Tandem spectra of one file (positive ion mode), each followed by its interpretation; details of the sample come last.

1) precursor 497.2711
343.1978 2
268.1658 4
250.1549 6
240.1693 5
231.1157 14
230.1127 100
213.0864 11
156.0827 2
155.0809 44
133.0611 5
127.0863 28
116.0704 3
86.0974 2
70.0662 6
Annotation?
Tentatively CCC(C)C(NC(=O)C1CCCN1C(=O)CN)C(=O)N1CCCC1C(=O)NC(CC(N)=O)C(=O)O or a related isomer (C22H36N6O7, [M+H]+). Class: Polypeptides. (p = 0.52). Retention 2.3 min.
Chance of each structure for C22H36N6O7 [M+H]+: CCC(C)C(NC(=O)C1CCCN1C(=O)CN)C(=O)N1CCCC1C(=O)NC(CC(N)=O)C(=O)O 30%; CC(C)CC(NC(=O)C1CCCN1C(=O)CN)C(=O)N1CCCC1C(=O)NC(CC(N)=O)C(=O)O (in silico) 10%; none of these 60%
Peak assignments: 127.0863 = C6H11N2O+; 133.0611 = C4H9N2O3+; 155.0809 = C7H11N2O2+; 230.1127 = C9H16N3O4+; 240.1693 = C12H22N3O2+; 250.1549 = C13H20N3O2+

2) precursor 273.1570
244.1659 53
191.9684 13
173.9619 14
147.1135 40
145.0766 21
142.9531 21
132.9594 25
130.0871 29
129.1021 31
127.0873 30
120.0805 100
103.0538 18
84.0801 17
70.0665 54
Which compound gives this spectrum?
Small ions: 127.0873 C6H11N2O+, 120.0805 C8H10N+, 103.0538 C8H7+, 84.0801 C5H10N+. Formula: undetermined. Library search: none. Retention 2.3 min.

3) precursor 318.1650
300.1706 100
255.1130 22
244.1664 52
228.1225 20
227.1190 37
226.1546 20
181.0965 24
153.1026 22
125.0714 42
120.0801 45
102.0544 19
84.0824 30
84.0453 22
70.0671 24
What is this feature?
Tentative composition C13H24N3O6+. Retention 2.3 min.

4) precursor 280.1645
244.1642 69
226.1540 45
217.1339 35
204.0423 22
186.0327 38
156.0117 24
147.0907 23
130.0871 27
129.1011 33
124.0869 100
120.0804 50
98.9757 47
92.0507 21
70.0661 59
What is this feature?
Tentative composition C14H22N3O3+. Retention 2.3 min.

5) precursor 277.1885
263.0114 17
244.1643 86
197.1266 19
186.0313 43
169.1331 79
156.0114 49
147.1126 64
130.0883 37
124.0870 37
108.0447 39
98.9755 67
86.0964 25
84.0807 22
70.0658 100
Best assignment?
Small ions: 86.0964 C5H12N+, 84.0807 C5H10N+, 70.0658 C4H8N+. Formula: undetermined. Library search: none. Retention 2.3 min.

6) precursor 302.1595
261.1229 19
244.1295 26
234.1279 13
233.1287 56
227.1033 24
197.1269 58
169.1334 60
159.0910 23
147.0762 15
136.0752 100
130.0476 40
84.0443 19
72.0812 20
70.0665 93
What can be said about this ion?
Small ions: 159.0910 C10H11N2+, 84.0443 C4H6NO+, 72.0812 C4H10N+. Formula: undetermined. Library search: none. Retention 2.4 min.

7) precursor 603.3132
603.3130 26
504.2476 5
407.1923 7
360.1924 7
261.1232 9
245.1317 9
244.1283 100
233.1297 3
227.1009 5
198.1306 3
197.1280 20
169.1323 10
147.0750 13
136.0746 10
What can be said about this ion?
Likely CC(C)C(N)C(=O)N1CCCC1C(=O)NC(Cc1ccc(O)cc1)C(=O)N1CCCC1C(=O)NC(CCC(N)=O)C(=O)O or a close isomer (C29H42N6O8, [M+H]+). Class: Polypeptides. (p = 0.77). Retention 2.4 min.
Chance of each structure for C29H42N6O8 [M+H]+: CC(C)C(N)C(=O)N1CCCC1C(=O)NC(Cc1ccc(O)cc1)C(=O)N1CCCC1C(=O)NC(CCC(N)=O)C(=O)O 77%; none of these 23%
Peak assignments: 136.0746 = C8H10NO+; 147.0750 = C5H11N2O3+; 169.1323 = C9H17N2O+; 197.1280 = C10H17N2O2+; 227.1009 = C10H15N2O4+; 244.1283 = C10H18N3O4+; 261.1232 = C14H17N2O3+; 603.3130 = precursor

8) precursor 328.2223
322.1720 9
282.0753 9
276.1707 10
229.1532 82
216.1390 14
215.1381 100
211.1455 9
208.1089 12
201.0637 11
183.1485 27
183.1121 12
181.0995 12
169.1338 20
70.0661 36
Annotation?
Tentatively Ile-Pro-Val, CCC(C)C(N)C(=O)N1CCCC1C(=O)NC(C(=O)O)C(C)C or a related isomer (C16H29N3O4, [M+H]+). (p = 0.50). Retention 2.4 min.
Chance of each structure for C16H29N3O4 [M+H]+: Diprotin B, CC(C)CC(NC(=O)C1CCCN1C(=O)C(N)C(C)C)C(=O)O 9%; CCC(C)C(NC(=O)C1CCCN1C(=O)C(N)C(C)C)C(=O)O 5%; Ile-Pro-Val, CCC(C)C(N)C(=O)N1CCCC1C(=O)NC(C(=O)O)C(C)C 4%; none of these 82%
Peak assignments: 70.0661 = C4H8N+; 169.1338 = C9H17N2O+ loss of C7H13NO3; 181.0995 = C14H13+ loss of C2H17N3O4; 183.1121 = C9H15N2O2+ loss of C7H15NO2; 183.1485 = C10H19N2O+ loss of C6H11NO3; 208.1089 = C12H16O3+•; 215.1381 = C10H19N2O3+ loss of C6H11NO; 229.1532 = C11H21N2O3+ loss of C5H9NO; 276.1707 = C15H22N3O2+ loss of CH8O2

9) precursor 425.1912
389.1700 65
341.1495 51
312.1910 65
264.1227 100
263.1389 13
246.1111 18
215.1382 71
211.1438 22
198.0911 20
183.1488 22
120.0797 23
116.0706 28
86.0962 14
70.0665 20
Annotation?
Likely formula C20H28N2O8 ([M+H]+, ion C20H29N2O8+). (p = 0.72). Retention 2.5 min.
Chance of each structure for C20H28N2O8 [M+H]+: O=C(CNC(Cc1ccccc1)C(=O)N1CCCC1C(=O)O)C(O)C(O)C(O)CO (in silico) 17%; none of these 83%
Peak assignments: 86.0962 = C5H12N+; 116.0706 = C5H10NO2+; 120.0797 = C8H10N+; 183.1488 = C10H19N2O+; 198.0911 = C13H12NO+; 211.1438 = C11H19N2O2+; 215.1382 = C10H19N2O3+; 246.1111 = C14H16NO3+ loss of C6H13NO5; 263.1389 = C14H19N2O3+ loss of C6H10O5; 264.1227 = C14H18NO4+ loss of C6H11NO4; 312.1910 = C17H28O5+•; 341.1495 = C19H21N2O4+ loss of CH8O4; 389.1700 = C20H25N2O6+ loss of 2 H2O

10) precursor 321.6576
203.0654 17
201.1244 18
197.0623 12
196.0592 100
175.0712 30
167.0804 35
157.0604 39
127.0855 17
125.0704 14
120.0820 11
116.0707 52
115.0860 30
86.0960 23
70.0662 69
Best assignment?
Small ions: 116.0707 C5H10NO2+, 115.0860 C5H11N2O+, 86.0960 C5H12N+. Formula: undetermined. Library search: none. Retention 2.5 min.

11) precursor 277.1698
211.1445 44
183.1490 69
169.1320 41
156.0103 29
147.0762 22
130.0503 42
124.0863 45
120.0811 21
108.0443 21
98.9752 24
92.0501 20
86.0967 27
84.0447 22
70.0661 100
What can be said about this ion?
Small ions: 120.0811 C8H10N+, 92.0501 C6H6N+, 86.0967 C5H12N+, 84.0447 C4H6NO+. Formula: undetermined. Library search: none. Retention 2.5 min.

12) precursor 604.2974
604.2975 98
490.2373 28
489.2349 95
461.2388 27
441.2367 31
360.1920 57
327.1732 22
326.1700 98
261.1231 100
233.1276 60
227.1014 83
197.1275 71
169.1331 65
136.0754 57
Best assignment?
Likely beta-casochemotide-1, CC(C)C(NC(=O)C1CCCN1C(=O)C(N)Cc1ccc(O)cc1)C(=O)NC(CCC(=O)O)C(=O)N1CCCC1C(=O)O or a close isomer (C29H41N5O9, [M+H]+). Class: Polypeptides. (p = 0.74). Retention 2.5 min.
Chance of each structure for C29H41N5O9 [M+H]+: beta-casochemotide-1, CC(C)C(NC(=O)C1CCCN1C(=O)C(N)Cc1ccc(O)cc1)C(=O)NC(CCC(=O)O)C(=O)N1CCCC1C(=O)O 74%; none of these 26%
Peak assignments: 136.0754 = C8H10NO+; 169.1331 = C9H17N2O+; 197.1275 = C10H17N2O2+; 227.1014 = C10H15N2O4+; 233.1276 = C13H17N2O2+; 261.1231 = C14H17N2O3+; 326.1700 = C15H24N3O5+; 441.2367 = C25H33N2O5+ loss of C4H9N3O4; 604.2975 = precursor

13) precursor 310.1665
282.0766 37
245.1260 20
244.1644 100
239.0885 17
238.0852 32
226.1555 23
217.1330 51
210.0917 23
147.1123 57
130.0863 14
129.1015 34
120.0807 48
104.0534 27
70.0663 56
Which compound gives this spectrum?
Small ions: 120.0807 C8H10N+. Formula: undetermined. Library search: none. Retention 2.7 min.

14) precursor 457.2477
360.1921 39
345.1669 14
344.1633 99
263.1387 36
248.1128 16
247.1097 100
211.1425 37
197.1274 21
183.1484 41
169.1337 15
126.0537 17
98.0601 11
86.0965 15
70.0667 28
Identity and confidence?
Likely formula C21H36N4O5S ([M+H]+, ion C21H37N4O5S+). (p = 0.78). Retention 2.7 min.
Chance of each structure for C21H36N4O5S [M+H]+: CCC(C)C(N)C(=O)N1CCCC1C(=O)N1CCCC1C(=O)NC(CCSC)C(=O)O (in silico) 9%; CSCCC(NC(=O)C1CCCN1C(=O)C1CCCN1C(=O)C(N)CC(C)C)C(=O)O (in silico) 5%; none of these 86%
Peak assignments: 86.0965 = C5H12N+; 98.0601 = C5H8NO+; 126.0537 = C6H8NO2+; 169.1337 = C9H17N2O+; 183.1484 = C10H19N2O+; 197.1274 = C10H17N2O2+; 211.1425 = C11H19N2O2+; 263.1387 = C14H19N2O3+ loss of C7H18N2O2S; 344.1633 = C15H26N3O4S+ loss of C6H11NO

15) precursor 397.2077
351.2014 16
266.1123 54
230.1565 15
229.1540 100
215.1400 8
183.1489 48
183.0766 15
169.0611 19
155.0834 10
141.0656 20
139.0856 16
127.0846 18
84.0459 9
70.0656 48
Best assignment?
Likely formula C18H28N4O6 ([M+H]+, ion C18H29N4O6+). Class: Polypeptides. (p = 0.90). Retention 2.7 min.
Chance of each structure for C18H28N4O6 [M+H]+: CCC(C)C(NC(=O)C1CCCN1C(=O)CNC(=O)C1CCC(=O)N1)C(=O)O (in silico) 8%; CC(C)CC(NC(=O)C1CCCN1C(=O)CNC(=O)C1CCC(=O)N1)C(=O)O (in silico) 4%; none of these 88%
Peak assignments: 70.0656 = C4H8N+; 139.0856 = C7H11N2O+; 141.0656 = C6H9N2O2+; 169.0611 = C7H9N2O3+; 183.0766 = C8H11N2O3+; 183.1489 = C10H19N2O+; 229.1540 = C11H21N2O3+ loss of C7H8N2O3; 266.1123 = C12H16N3O4+ loss of C6H13NO2; 351.2014 = C17H27N4O4+ loss of CH2O2

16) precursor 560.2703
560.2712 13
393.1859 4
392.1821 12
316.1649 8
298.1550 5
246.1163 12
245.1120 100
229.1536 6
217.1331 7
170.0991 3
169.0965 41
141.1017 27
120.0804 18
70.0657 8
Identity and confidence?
Likely CC(N)C(=O)N1CCCC1C(=O)NC(Cc1ccccc1)C(=O)N1CCCC1C(=O)NC(CCC(=O)O)C(=O)O or a close isomer (C27H37N5O8, [M+H]+). Class: Polypeptides. (p = 0.78). Retention 2.7 min.
Chance of each structure for C27H37N5O8 [M+H]+: CC(N)C(=O)N1CCCC1C(=O)NC(Cc1ccccc1)C(=O)N1CCCC1C(=O)NC(CCC(=O)O)C(=O)O 78%; none of these 22%
Peak assignments: 70.0657 = C4H8N+; 120.0804 = C8H10N+; 141.1017 = C7H13N2O+; 169.0965 = C8H13N2O2+; 217.1331 = C13H17N2O+; 229.1536 = C11H21N2O3+; 245.1120 = C10H17N2O5+; 298.1550 = C17H20N3O2+; 316.1649 = C17H22N3O3+; 560.2712 = precursor

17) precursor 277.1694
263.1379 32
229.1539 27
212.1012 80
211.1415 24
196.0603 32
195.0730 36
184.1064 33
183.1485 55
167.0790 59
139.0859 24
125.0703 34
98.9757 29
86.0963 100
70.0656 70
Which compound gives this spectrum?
Small ions: 86.0963 C5H12N+, 70.0656 C4H8N+. Formula: undetermined. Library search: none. Retention 2.9 min.

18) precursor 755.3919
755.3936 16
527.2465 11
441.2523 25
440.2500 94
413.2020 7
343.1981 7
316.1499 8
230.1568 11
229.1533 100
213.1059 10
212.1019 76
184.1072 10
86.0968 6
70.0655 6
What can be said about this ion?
Likely formula C33H54N8O12 ([M+H]+, ion C33H55N8O12+). (p = 0.86). Retention 3.0 min.
Peak assignments: 70.0655 = C4H8N+; 86.0968 = C5H12N+; 184.1072 = C8H14N3O2+; 212.1019 = C9H14N3O3+; 229.1533 = C11H21N2O3+; 755.3936 = precursor

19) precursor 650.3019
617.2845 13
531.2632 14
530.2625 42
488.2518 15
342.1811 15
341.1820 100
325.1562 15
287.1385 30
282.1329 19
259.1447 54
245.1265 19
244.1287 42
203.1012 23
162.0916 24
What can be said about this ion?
Likely formula C30H43N5O11 ([M+H]+, ion C30H44N5O11+). (p = 0.78). Retention 3.0 min.
Chance of each structure for C30H43N5O11 [M+H]+: NC(=O)CCC(NC(=O)C1CCCN1C(=O)C1CCCN1C(=O)C(Cc1ccccc1)NCC(=O)C(O)C(O)C(O)CO)C(=O)O (in silico) 15%; none of these 85%
Peak assignments: 162.0916 = C10H12NO+; 203.1012 = C8H15N2O4+; 244.1287 = C10H18N3O4+; 245.1265 = C14H17N2O2+; 259.1447 = C15H19N2O2+; 287.1385 = C16H19N2O3+; 325.1562 = C24H21O+; 342.1811 = C19H24N3O3+; 530.2625 = C26H36N5O7+ loss of C4H8O4

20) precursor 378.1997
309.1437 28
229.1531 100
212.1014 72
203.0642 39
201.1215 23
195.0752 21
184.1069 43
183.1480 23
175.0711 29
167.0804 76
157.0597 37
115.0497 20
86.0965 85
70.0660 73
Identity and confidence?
Likely magnesium adduct ion: MgC18H30N2O5+. (p = 0.60). Retention 3.0 min.

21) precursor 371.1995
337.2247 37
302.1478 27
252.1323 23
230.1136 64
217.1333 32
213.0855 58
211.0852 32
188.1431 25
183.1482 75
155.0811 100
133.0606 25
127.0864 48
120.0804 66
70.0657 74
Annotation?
Small ions: 120.0804 C8H10N+, 70.0657 C4H8N+. Formula: undetermined. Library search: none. Retention 3.0 min.

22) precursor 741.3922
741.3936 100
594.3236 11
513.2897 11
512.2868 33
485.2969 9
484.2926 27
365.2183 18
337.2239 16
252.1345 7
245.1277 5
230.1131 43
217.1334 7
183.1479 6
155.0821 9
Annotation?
Tentatively CCC(C)C(NC(=O)C1CCCN1C(=O)CNC(=O)C1CCCN1C(=O)C(N)Cc1ccccc1)C(=O)N1CCCC1C(=O)NC(CC(N)=O)C(=O)O or a related isomer (C36H52N8O9, [M+H]+). (p = 0.55). Retention 3.1 min.
Chance of each structure for C36H52N8O9 [M+H]+: CCC(C)C(NC(=O)C1CCCN1C(=O)CNC(=O)C1CCCN1C(=O)C(N)Cc1ccccc1)C(=O)N1CCCC1C(=O)NC(CC(N)=O)C(=O)O 55%; CC(C)CC(NC(=O)C1CCCN1C(=O)CNC(=O)C1CCCN1C(=O)C(N)Cc1ccccc1)C(=O)N1CCCC1C(=O)NC(CC(N)=O)C(=O)O (in silico) 3%; none of these 42%
Peak assignments: 155.0821 = C7H11N2O2+; 183.1479 = C10H19N2O+; 217.1334 = C13H17N2O+; 245.1277 = C14H17N2O2+; 741.3936 = precursor

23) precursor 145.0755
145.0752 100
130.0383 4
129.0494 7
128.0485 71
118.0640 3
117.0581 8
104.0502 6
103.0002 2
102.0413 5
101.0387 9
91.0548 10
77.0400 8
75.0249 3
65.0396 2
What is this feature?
[M+H]+ of C9H8N2; best candidate, uncertain: 4-Aminoquinoline, Nc1ccnc2ccccc12. Class: Quinolines and derivatives. (p = 0.58). Retention 3.1 min.
Chance of each structure for C9H8N2 [M+H]+: 4-Aminoquinoline, Nc1ccnc2ccccc12 58%; 2-aminoquinoline, Nc1ccc2ccccc2n1 15%; none of these 27%
Peak assignments: 91.0548 = C7H7+ loss of C2H2N2; 101.0387 = C8H5+ loss of CH4N2; 104.0502 = C7H6N+ loss of C2H3N; 117.0581 = C8H7N+•; 128.0485 = C9H6N+ loss of NH3; 145.0752 = precursor

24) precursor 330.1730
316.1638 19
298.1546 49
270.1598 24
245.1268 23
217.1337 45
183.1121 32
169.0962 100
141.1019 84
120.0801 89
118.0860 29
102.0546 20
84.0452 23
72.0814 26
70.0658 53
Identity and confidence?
Small ions: 120.0801 C8H10N+, 118.0860 C5H12NO2+, 102.0546 C4H8NO2+, 84.0452 C4H6NO+, 72.0814 C4H10N+, 70.0658 C4H8N+. Formula: undetermined. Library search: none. Retention 3.2 min.

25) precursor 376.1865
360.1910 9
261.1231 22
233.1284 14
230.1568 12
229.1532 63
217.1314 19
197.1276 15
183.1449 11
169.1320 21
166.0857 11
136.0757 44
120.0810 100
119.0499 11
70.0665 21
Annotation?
Small ions: 120.0810 C8H10N+. Formula: undetermined. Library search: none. Retention 3.2 min.

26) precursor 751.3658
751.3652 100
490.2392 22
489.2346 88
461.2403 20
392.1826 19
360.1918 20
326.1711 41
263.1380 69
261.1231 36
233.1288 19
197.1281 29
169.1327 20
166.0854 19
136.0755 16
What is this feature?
Likely CC(C)C(NC(=O)C1CCCN1C(=O)C(N)Cc1ccc(O)cc1)C(=O)NC(CCC(=O)O)C(=O)N1CCCC1C(=O)NC(Cc1ccccc1)C(=O)O or a close isomer (C38H50N6O10, [M+H]+). Class: Carboxylic acids and derivatives. (p = 0.77). Retention 3.3 min.
Chance of each structure for C38H50N6O10 [M+H]+: CC(C)C(NC(=O)C1CCCN1C(=O)C(N)Cc1ccc(O)cc1)C(=O)NC(CCC(=O)O)C(=O)N1CCCC1C(=O)NC(Cc1ccccc1)C(=O)O 77%; none of these 23%
Peak assignments: 136.0755 = C8H10NO+; 166.0854 = C9H12NO2+; 169.1327 = C9H17N2O+; 197.1281 = C10H17N2O2+; 233.1288 = C13H17N2O2+; 261.1231 = C14H17N2O3+; 263.1380 = C14H19N2O3+; 751.3652 = precursor

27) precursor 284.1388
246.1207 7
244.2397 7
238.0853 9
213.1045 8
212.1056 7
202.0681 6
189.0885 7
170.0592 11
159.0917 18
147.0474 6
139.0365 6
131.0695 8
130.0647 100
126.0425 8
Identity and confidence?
Likely cyclo(L-Trp-L-Pro), O=C1NC(Cc2c[nH]c3ccccc23)C(=O)N2CCCC12 or a close isomer (C16H17N3O2, [M+H]+). (p = 0.80). Retention 3.3 min.
Chance of each structure for C16H17N3O2 [M+H]+: cyclo(L-Trp-L-Pro), O=C1NC(Cc2c[nH]c3ccccc23)C(=O)N2CCCC12 80%; CC=C1C(=O)NC(Cc2c[nH]c3ccccc23)C(=O)N1C 7%; CC=C1NC(=O)C(Cc2c[nH]c3ccccc23)N(C)C1=O 4%; none of these 9%
Peak assignments: 130.0647 = C9H8N+ loss of C7H10N2O2; 159.0917 = C10H11N2+ loss of C6H7NO2; 170.0592 = C11H8NO+ loss of C5H10N2O; 212.1056 = C14H14NO+ loss of C2H4N2O; 238.0853 = C15H12NO2+ loss of CH6N2

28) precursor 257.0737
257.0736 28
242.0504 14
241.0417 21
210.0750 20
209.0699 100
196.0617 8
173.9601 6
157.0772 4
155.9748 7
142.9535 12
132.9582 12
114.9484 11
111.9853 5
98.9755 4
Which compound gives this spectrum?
Likely formula C14H12N2OS ([M+H]+, ion C14H13N2OS+). This scan alone may not settle the call. (p = 0.91). Retention 3.3 min.
Peak assignments: 111.9853 = C4H2NOS+ loss of C10H11N; 209.0699 = C13H9N2O+ loss of CH4S; 241.0417 = C13H9N2OS+ loss of CH4; 242.0504 = C13H10N2OS+•; 257.0736 = precursor

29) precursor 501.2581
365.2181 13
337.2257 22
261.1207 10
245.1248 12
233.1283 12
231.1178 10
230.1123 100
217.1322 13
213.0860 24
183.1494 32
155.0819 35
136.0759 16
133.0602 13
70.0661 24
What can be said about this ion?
Small ions: 136.0759 C8H10NO+, 70.0661 C4H8N+. Candidate ion formulas, none certain: C27H37N2O7+ 0.18. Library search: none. Retention 3.4 min.

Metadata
Organism or sample type: Pseudomonas aeruginosa
Instrument: impact
Study design: Pseudomonas aeruginosa PAO1 was grown statically for 72 h in nine artificial sputum media formulations and LB to compare secondary metabolite production. Each medium had growth wells and cell-free control wells. A follow-up compared SCFM1 with SCFM1 plus porcine gastric mucin.
Time: 72 h
Setting: static 24-well plate, 37 C
Strain: PAO1
Medium: LB
Title: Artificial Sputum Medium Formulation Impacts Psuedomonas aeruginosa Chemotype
